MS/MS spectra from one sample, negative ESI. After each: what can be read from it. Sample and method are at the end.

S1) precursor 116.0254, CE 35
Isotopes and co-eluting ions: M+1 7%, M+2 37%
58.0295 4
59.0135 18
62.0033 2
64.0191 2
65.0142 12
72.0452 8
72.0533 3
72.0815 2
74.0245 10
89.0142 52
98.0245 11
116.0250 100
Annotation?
C6H2N3-; most likely C6H3N3 as [M-H]-. No structure assigned. RT = 10.5 min

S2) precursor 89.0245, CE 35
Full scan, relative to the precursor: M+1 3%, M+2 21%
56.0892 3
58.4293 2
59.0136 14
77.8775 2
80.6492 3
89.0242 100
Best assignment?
C3H5O3-; most likely C3H6O3 as [M-H]-. No structure assigned. A better scan would help confirm this. RT = 10.5 min.
Annotated peaks: m/z 89.0242 precursor; m/z 59.0136 C2H3O2- (CH2O lost)
Candidates for C3H6O3 [M-H]-, with the chance of each: Dihydroxyacetone, O=C(CO)CO: 32%; 3-hydroxypropionic acid, O=C(O)CCO: 7%; 2-methyloxirane-2,3-diol, CC1(O)OC1O: 4%; something else: 57%

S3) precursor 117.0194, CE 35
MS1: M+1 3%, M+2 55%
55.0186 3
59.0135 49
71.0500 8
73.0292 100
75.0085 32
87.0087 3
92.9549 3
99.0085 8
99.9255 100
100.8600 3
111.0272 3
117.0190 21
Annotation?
[M-H]- of C4H6O4; best candidate, uncertain: Succinic acid, O=C(O)CCC(=O)O. RT = 10.5 min.
Annotated peaks: m/z 117.0190 precursor; m/z 99.0085 C4H3O3- (H2O lost); m/z 75.0085 C2H3O3- (C2H2O lost); m/z 73.0292 C3H5O2- (CO2 lost); m/z 59.0135 C2H3O2- (C2H2O2 lost)
Candidates for C4H6O4 [M-H]-, with the chance of each: Succinic acid, O=C(O)CCC(=O)O: 63%; something else: 37%

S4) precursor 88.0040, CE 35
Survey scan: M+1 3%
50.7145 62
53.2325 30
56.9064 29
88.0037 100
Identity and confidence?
The ion is C2H2NO3-. A better scan would help confirm this. RT = 10.5 min

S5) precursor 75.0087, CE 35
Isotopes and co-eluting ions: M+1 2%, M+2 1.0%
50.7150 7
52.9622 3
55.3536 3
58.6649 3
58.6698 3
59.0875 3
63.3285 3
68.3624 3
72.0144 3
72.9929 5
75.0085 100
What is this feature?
C2H3O3-; most likely C2H4O3 as [M-H]-. No structure assigned. RT = 10.5 min

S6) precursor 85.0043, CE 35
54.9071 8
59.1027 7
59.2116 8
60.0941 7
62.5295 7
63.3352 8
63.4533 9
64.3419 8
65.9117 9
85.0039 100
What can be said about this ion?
The ion is C2HN2O2-. A better scan would help confirm this. RT = 10.5 min

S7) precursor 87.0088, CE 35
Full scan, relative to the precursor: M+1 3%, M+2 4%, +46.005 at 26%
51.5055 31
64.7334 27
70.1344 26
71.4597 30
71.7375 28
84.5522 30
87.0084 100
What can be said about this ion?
The ion is C3H3O3-. A better scan would help confirm this. Much of the strong signal is not assigned to this ion. RT = 10.5 min

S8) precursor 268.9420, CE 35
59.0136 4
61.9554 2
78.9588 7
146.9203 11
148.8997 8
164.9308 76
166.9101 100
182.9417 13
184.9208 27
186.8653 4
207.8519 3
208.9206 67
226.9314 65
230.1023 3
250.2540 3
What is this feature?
Reads as inorganic or metal-containing ion. RT = 10.5 min

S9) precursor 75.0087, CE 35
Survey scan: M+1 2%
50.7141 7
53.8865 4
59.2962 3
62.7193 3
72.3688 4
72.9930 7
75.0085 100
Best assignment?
The ion is C2H3O3-. A better scan would help confirm this. RT = 10.6 min

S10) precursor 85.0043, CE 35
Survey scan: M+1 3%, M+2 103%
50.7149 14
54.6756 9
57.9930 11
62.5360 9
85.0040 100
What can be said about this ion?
The ion is C2HN2O2-. A better scan would help confirm this. RT = 10.6 min

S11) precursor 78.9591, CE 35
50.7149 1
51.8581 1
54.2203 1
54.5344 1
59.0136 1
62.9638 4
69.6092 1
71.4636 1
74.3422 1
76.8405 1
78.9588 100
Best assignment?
Tentative composition CClO2-. A better scan would help confirm this. RT = 10.6 min

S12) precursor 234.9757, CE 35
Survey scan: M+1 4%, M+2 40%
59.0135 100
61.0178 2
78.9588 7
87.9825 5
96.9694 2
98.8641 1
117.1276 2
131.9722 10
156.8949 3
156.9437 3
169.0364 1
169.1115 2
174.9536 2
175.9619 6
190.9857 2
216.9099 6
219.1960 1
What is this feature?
Low-mass fragments fit 59.0135 C2H3O2-. Tentative formulas, best first: C6H4ClN2O6-, score 0.30. RT = 10.6 min

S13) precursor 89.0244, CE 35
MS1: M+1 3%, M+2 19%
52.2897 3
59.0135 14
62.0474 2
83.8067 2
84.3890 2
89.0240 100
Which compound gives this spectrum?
Tentatively 3-hydroxypropionic acid, O=C(O)CCO or a related isomer (C3H6O3, [M-H]-). RT = 10.6 min.
Annotated peaks: m/z 89.0240 precursor; m/z 59.0135 C2H3O2- (CH2O lost)
Candidates for C3H6O3 [M-H]-, with the chance of each: 3-hydroxypropionic acid, O=C(O)CCO: 32%; oxetane-2,2-diol, OC1(O)CCO1: 5%; 3-(hydroxymethyl)oxiran-2-ol, OCC1OC1O: 4%; Methoxyacetic acid, COCC(=O)O: 3%; something else: 56%

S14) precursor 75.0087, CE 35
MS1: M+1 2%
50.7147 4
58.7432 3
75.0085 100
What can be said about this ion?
The ion is C2H3O3-. A better scan would help confirm this. RT = 10.6 min

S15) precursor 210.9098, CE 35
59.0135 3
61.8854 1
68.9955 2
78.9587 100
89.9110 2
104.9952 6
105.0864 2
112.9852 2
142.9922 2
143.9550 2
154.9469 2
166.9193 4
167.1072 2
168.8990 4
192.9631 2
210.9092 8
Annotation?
Reads as inorganic or metal-containing ion. RT = 10.6 min

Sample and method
Organism: Homo sapiens
Acquired on: Thermo Orbitrap Fusion Lumos Tribrid
Clinical group: leukemia
Material: pre-infusion CD19 CAR-T cells
Method: HILIC negative mode
Run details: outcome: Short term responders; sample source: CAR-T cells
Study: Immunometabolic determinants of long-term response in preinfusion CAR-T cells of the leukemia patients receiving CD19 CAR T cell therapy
